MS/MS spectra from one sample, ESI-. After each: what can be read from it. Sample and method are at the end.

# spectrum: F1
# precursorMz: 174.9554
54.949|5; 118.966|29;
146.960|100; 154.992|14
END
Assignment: Likely inorganic or metal-containing ion. Eluted at 412 s. CE 30.

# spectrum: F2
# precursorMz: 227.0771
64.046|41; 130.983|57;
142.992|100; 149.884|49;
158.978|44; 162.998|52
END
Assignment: Ion formula C7H15O8-; adduct and structure open. This scan alone may not settle the call. Much of the strong signal is not assigned to this ion. Eluted at 382 s. CE 30.

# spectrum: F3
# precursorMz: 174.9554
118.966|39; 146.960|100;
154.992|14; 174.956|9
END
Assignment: Likely inorganic or metal-containing ion. Eluted at 383 s. CE 30.

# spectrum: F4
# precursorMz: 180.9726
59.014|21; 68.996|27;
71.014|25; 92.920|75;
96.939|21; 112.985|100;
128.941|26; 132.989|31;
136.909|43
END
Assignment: Likely inorganic or metal-containing ion. Eluted at 392 s. CE 30.

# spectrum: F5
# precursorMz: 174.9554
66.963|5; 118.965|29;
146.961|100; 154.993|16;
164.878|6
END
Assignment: Likely inorganic or metal-containing ion. Eluted at 391 s. CE 30.

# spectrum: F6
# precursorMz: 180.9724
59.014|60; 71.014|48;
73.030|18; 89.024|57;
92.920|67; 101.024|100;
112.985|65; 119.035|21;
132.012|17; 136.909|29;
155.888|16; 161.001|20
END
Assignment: Likely inorganic or metal-containing ion. This scan alone may not settle the call. The spectrum may be mixed. Eluted at 388 s. CE 30.

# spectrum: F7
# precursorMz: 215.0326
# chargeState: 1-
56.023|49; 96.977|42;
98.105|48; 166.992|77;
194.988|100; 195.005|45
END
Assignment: Ion formula probably C5H12O7P-. Eluted at 394 s. CE 30.

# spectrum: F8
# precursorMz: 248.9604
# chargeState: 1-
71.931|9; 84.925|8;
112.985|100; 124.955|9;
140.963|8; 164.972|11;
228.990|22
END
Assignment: Likely inorganic or metal-containing ion. Eluted at 383 s. CE 30.

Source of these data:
MS platform: Thermo Q Exactive HF hybrid Orbitrap
Run type: pooled QC
Run details: chromatography: HILIC; XBridge BEH Amide (100 x 2.1mm,2.5um); material: HEK cells
Dataset: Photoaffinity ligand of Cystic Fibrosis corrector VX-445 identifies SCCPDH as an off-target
